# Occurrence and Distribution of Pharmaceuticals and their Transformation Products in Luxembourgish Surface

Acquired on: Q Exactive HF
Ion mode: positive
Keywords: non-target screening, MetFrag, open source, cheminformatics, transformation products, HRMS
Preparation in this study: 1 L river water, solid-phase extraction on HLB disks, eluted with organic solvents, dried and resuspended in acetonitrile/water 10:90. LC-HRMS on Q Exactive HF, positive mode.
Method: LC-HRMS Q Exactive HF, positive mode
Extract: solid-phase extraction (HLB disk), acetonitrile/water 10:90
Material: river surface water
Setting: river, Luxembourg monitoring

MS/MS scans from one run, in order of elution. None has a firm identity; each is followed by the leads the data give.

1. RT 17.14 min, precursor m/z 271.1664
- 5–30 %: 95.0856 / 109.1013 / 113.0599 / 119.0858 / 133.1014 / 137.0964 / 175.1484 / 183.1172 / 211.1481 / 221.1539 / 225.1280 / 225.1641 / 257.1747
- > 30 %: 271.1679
Ion C16H24NaO2+, likely [M+Na]+ of C16H24O2; structure open. This ion alone may not settle the call. Estimated probability 0.72.
Annotated peaks: 95.0856 = C7H11+ (C9H13NaO2 lost) | 109.1013 = C8H13+ (C8H11NaO2 lost) | 113.0599 = C6H9O2+ (C10H15Na lost) | 119.0858 = C9H11+ (C7H13NaO2 lost) | 133.1014 = C10H13+ (C6H11NaO2 lost) | 137.0964 = C9H13O+ (C7H11NaO lost) | 175.1484 = C13H19+ (C3H5NaO2 lost) | 183.1172 = C14H15+ (C2H9NaO2 lost) | 211.1481 = C16H19+ (H5NaO2 lost) | 221.1539 = C14H21O2+ (C2H3Na lost) | 271.1679 = C16H24NaO2+ precursor

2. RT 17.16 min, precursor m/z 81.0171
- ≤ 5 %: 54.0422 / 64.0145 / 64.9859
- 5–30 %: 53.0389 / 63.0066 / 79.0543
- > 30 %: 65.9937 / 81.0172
Precursor loses H2O to 63.0066. No confident formula. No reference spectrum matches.

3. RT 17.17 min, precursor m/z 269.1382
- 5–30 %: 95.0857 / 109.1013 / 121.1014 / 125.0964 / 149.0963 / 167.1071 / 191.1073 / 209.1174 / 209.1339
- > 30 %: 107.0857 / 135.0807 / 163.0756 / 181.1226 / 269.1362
Ion formula probably C14H21O5+. This scan alone may not settle the call. Estimated probability 0.72.
Annotated peaks: 95.0857 = C7H11+ (C7H10O5 lost) | 107.0857 = C8H11+ (C6H10O5 lost) | 109.1013 = C8H13+ (C6H8O5 lost) | 121.1014 = C9H13+ (C5H8O5 lost) | 125.0964 = C8H13O+ (C6H8O4 lost) | 135.0807 = C9H11O+ (C5H10O4 lost) | 149.0963 = C10H13O+ (C4H8O4 lost) | 163.0756 = C10H11O2+ (C4H10O3 lost) | 167.1071 = C10H15O2+ (C4H6O3 lost) | 181.1226 = C11H17O2+ (C3H4O3 lost) | 191.1073 = C12H15O2+ (C2H6O3 lost) | 209.1174 = C12H17O3+ (C2H4O2 lost) | 269.1362 = C14H21O5+ precursor

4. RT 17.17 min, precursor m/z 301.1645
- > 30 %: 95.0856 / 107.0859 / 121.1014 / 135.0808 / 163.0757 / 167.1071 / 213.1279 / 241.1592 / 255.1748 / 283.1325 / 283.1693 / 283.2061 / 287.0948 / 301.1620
Ion formula probably C15H25O6+. The call may need more than this one scan. Estimated probability 0.60.
Annotated peaks: 95.0856 = C7H11+ | 107.0859 = C8H11+ (C7H14O6 lost) | 121.1014 = C9H13+ (C6H12O6 lost) | 135.0808 = C9H11O+ (C6H14O5 lost) | 163.0757 = C10H11O2+ (C5H14O4 lost) | 167.1071 = C10H15O2+ (C5H10O4 lost) | 301.1620 = C15H25O6+ precursor

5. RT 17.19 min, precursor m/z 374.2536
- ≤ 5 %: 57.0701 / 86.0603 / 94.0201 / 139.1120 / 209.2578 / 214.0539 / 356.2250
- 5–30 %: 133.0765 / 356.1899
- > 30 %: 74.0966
Fragments with one fitting formula: 133.0765 C8H9N2+, 74.0966 C4H12N+. Candidate ion formulas, none certain: C19H36NO6+ (53% of fragment height). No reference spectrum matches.

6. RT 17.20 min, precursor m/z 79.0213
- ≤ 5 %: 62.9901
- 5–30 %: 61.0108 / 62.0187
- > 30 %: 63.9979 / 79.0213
Dimethyl sulfoxide, C[S+](C)[O-]; C2H6OS, [M+H]+. No standard was run. Estimated probability 0.90.
Candidates for C2H6OS [M+H]+, with the chance of each: 0.90 Dimethyl sulfoxide, C[S+](C)[O-] | 0.10 something else
Annotated peaks: 61.0108 = C2H5S+ (H2O lost) | 79.0213 = C2H7OS+ precursor

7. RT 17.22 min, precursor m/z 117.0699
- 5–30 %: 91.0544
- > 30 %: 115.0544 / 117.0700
Ion formula C9H9+; adduct and structure open.

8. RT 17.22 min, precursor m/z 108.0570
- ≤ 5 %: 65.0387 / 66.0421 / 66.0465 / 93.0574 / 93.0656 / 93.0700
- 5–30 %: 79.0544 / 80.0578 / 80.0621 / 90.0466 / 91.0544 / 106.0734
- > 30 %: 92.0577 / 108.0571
Precursor loses H2O to 90.0466, CO to 80.0621. Fragments with one fitting formula: 91.0544 C7H7+, 79.0544 C6H7+. Commonly read as 91.0544 (benzyl or tropylium), though other structures fit. No confident formula. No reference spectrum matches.

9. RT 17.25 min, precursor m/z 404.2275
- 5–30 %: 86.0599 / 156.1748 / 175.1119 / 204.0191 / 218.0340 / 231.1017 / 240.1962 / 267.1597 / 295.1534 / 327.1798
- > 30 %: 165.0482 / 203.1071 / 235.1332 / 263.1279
Fragments with one fitting formula: 156.1748 C10H22N+, 86.0599 C4H8NO+. No confident formula. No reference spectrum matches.

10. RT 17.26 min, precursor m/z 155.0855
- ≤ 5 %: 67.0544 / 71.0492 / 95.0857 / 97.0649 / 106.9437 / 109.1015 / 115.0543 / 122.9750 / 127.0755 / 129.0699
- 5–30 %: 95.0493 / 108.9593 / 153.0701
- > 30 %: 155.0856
Ion formula C12H11+; adduct and structure open. May be an in-source fragment.

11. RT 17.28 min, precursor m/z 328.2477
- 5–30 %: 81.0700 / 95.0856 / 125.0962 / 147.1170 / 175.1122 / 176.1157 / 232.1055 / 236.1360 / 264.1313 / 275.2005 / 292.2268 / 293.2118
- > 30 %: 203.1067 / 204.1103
Ion C18H34NO4+, likely [M+NH4]+ of C18H30O4; structure open.

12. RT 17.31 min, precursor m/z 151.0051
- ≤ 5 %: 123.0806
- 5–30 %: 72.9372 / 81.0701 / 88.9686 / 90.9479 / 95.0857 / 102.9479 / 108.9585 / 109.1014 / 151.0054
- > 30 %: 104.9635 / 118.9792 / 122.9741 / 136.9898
Likely inorganic or metal-containing ion. Estimated probability 0.80.

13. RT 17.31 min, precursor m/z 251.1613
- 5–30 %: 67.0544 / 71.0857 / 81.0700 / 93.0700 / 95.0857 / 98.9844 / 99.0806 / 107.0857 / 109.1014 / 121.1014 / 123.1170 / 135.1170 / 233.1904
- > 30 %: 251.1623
Fragments with one fitting formula: 123.1170 C9H15+, 109.1014 C8H13+, 99.0806 C6H11O+, 95.0857 C7H11+, 81.0700 C6H9+, 71.0857 C5H11+, 67.0544 C5H7+. No confident formula. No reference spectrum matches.

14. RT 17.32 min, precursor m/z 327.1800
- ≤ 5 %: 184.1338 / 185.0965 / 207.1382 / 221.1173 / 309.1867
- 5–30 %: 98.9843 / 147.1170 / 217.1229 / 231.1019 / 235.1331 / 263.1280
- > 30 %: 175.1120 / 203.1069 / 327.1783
Fragments with one fitting formula: 147.1170 C11H15+. No confident formula. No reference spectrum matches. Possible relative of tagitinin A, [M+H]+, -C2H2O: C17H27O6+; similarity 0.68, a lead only.

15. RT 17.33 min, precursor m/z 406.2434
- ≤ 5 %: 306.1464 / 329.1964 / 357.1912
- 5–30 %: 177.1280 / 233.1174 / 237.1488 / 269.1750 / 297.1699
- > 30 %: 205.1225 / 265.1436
Ion C19H36NO8+, likely [M+NH4]+ of C19H32O8; structure open. Some main peaks are unassigned, so the spectrum may be mixed.

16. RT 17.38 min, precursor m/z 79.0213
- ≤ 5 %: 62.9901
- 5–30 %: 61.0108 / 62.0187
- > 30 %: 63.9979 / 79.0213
Dimethyl sulfoxide, C[S+](C)[O-]; C2H6OS, [M+H]+. No standard was run. Estimated probability 0.90.
Candidates for C2H6OS [M+H]+, with the chance of each: 0.90 Dimethyl sulfoxide, C[S+](C)[O-] | 0.10 something else
Annotated peaks: 61.0108 = C2H5S+ (H2O lost) | 79.0213 = C2H7OS+ precursor

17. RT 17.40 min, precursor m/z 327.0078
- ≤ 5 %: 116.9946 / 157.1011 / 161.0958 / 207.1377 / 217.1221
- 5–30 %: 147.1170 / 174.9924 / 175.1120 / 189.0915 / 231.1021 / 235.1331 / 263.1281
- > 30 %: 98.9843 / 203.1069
Ion C9H19Cl3O4P+, likely [M+H]+ of C9H18Cl3O4P; structure open.

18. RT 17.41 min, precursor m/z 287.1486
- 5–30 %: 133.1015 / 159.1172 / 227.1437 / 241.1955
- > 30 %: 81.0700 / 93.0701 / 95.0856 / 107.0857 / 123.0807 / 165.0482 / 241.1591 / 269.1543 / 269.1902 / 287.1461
Ion formula probably C14H23O6+. Estimated probability 0.63.
Annotated peaks: 81.0700 = C6H9+ | 93.0701 = C7H9+ (C7H14O6 lost) | 95.0856 = C7H11+ (C7H12O6 lost) | 107.0857 = C8H11+ (C6H12O6 lost) | 123.0807 = C8H11O+ (C6H12O5 lost) | 133.1015 = C10H13+ (C4H10O6 lost) | 159.1172 = C12H15+ (C2H8O6 lost) | 287.1461 = C14H23O6+ precursor

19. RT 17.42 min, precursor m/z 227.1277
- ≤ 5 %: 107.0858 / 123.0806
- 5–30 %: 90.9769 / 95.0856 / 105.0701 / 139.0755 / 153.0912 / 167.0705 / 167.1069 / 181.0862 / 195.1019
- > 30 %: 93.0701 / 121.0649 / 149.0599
Ion C12H19O4+, likely [M+H]+ of C12H18O4; structure open. Estimated probability 0.88.
Annotated peaks: 93.0701 = C7H9+ (C5H10O4 lost) | 95.0856 = C7H11+ (C5H8O4 lost) | 105.0701 = C8H9+ (C4H10O4 lost) | 107.0858 = C8H11+ (C4H8O4 lost) | 121.0649 = C8H9O+ (C4H10O3 lost) | 139.0755 = C8H11O2+ (C4H8O2 lost) | 149.0599 = C9H9O2+ (C3H10O2 lost) | 153.0912 = C9H13O2+ (C3H6O2 lost) | 167.0705 = C9H11O3+ (C3H8O lost) | 167.1069 = C10H15O2+ (C2H4O2 lost) | 181.0862 = C10H13O3+ (C2H6O lost) | 195.1019 = C11H15O3+ (CH4O lost)

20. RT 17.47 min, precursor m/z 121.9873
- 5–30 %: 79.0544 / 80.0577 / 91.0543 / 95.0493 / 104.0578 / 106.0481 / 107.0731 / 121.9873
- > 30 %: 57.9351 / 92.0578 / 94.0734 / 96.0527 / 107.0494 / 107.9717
Likely inorganic or metal-containing ion. This scan alone may not settle the call. Estimated probability 0.78.

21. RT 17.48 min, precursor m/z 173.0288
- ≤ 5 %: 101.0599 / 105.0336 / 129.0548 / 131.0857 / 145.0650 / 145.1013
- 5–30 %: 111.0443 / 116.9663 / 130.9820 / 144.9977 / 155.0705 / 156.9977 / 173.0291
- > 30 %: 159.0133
Fragments with one fitting formula: 111.0443 C6H7O2+. No confident formula. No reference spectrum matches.

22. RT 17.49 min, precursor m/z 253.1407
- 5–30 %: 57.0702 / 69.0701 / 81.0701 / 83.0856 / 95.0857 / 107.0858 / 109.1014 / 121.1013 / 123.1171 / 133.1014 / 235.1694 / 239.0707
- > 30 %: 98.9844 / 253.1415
Ion C12H22NaO4+, likely [M+Na]+ of C12H22O4; structure open. Estimated probability 0.76.
Annotated peaks: 57.0702 = C4H9+ (C8H13NaO4 lost) | 69.0701 = C5H9+ (C7H13NaO4 lost) | 81.0701 = C6H9+ (C6H13NaO4 lost) | 83.0856 = C6H11+ (C6H11NaO4 lost) | 95.0857 = C7H11+ (C5H11NaO4 lost) | 107.0858 = C8H11+ (C4H11NaO4 lost) | 109.1014 = C8H13+ (C4H9NaO4 lost) | 121.1013 = C9H13+ (C3H9NaO4 lost) | 123.1171 = C9H15+ (C3H7NaO4 lost) | 133.1014 = C10H13+ (C2H9NaO4 lost) | 253.1415 = C12H22NaO4+ precursor

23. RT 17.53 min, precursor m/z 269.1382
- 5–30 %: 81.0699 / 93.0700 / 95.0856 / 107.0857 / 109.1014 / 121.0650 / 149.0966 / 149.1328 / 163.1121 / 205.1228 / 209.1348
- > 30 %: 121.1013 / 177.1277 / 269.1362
Ion formula probably C14H21O5+. Estimated probability 0.65.
Annotated peaks: 81.0699 = C6H9+ (C8H12O5 lost) | 93.0700 = C7H9+ (C7H12O5 lost) | 95.0856 = C7H11+ (C7H10O5 lost) | 107.0857 = C8H11+ (C6H10O5 lost) | 109.1014 = C8H13+ (C6H8O5 lost) | 121.0650 = C8H9O+ (C6H12O4 lost) | 121.1013 = C9H13+ (C5H8O5 lost) | 149.0966 = C10H13O+ (C4H8O4 lost) | 149.1328 = C11H17+ (C3H4O5 lost) | 163.1121 = C11H15O+ (C3H6O4 lost) | 177.1277 = C12H17O+ (C2H4O4 lost) | 205.1228 = C13H17O2+ (CH2O2 + H2O lost) | 269.1362 = C14H21O5+ precursor

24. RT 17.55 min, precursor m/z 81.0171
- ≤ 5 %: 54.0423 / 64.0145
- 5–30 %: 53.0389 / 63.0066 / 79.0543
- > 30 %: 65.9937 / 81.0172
Precursor loses H2O to 63.0066. No confident formula. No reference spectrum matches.

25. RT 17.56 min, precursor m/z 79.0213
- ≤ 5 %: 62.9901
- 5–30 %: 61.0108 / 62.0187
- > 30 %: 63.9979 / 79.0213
Dimethyl sulfoxide, C[S+](C)[O-]; C2H6OS, [M+H]+. No standard was run. Estimated probability 0.90.
Candidates for C2H6OS [M+H]+, with the chance of each: 0.90 Dimethyl sulfoxide, C[S+](C)[O-] | 0.10 something else
Annotated peaks: 61.0108 = C2H5S+ (H2O lost) | 79.0213 = C2H7OS+ precursor

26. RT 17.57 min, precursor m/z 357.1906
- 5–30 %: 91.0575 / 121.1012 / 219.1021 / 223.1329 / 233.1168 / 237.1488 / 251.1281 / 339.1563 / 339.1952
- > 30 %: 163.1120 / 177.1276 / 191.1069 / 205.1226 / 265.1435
Ion formula probably C18H29O7+. Estimated probability 0.65.
Annotated peaks: 121.1012 = C9H13+ | 163.1120 = C11H15O+ (C7H14O6 lost) | 177.1276 = C12H17O+ (C6H12O6 lost) | 191.1069 = C12H15O2+ (C6H14O5 lost) | 205.1226 = C13H17O2+ (C5H12O5 lost) | 223.1329 = C13H19O3+ (C5H10O4 lost) | 237.1488 = C14H21O3+ (C4H8O4 lost) | 251.1281 = C14H19O4+ (C4H10O3 lost) | 265.1435 = C15H21O4+ (C3H8O3 lost)

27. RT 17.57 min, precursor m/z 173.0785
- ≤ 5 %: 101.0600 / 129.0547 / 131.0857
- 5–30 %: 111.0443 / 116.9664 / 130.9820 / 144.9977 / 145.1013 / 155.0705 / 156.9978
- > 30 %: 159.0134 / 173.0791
Ion formula probably C6H14NaO4+. This ion alone may not settle the call. Some main peaks are unassigned, so the spectrum may be mixed.

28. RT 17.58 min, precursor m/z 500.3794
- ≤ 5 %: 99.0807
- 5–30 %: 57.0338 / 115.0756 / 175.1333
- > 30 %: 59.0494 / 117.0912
[M+NH4]+ of C24H50O9, probably PPG (8), CC(O)COC(C)COC(C)COC(C)COC(C)COC(C)COC(C)COC(C)CO. Likely class: Organooxygen compounds. Estimated probability 0.72.
Candidates for C24H50O9 [M+NH4]+, with the chance of each: 0.72 PPG (8), CC(O)COC(C)COC(C)COC(C)COC(C)COC(C)COC(C)COC(C)CO | 0.06 CC(O)COC(C)COC(C)COC(C)COCC(C)OCC(C)OCC(C)OCC(C)O | 0.22 something else
Annotated peaks: 57.0338 = C3H5O+ | 59.0494 = C3H7O+ | 115.0756 = C6H11O2+ | 117.0912 = C6H13O2+ | 175.1333 = C9H19O3+

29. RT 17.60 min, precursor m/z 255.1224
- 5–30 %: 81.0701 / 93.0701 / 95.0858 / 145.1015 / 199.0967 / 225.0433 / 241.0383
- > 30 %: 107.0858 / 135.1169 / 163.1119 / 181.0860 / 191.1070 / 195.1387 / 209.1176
Ion C13H19O5+, likely [M+H]+ of C13H18O5; structure open. Estimated probability 0.84.
Annotated peaks: 81.0701 = C6H9+ (C7H10O5 lost) | 93.0701 = C7H9+ (C6H10O5 lost) | 95.0858 = C7H11+ (C6H8O5 lost) | 107.0858 = C8H11+ (C5H8O5 lost) | 135.1169 = C10H15+ (C3H4O5 lost) | 145.1015 = C11H13+ (C2H6O5 lost) | 163.1119 = C11H15O+ (C2H4O4 lost) | 181.0860 = C10H13O3+ (C3H6O2 lost) | 191.1070 = C12H15O2+ (CH2O2 + H2O lost) | 199.0967 = C10H15O4+ (C3H4O lost) | 209.1176 = C12H17O3+ (CH2O2 lost)
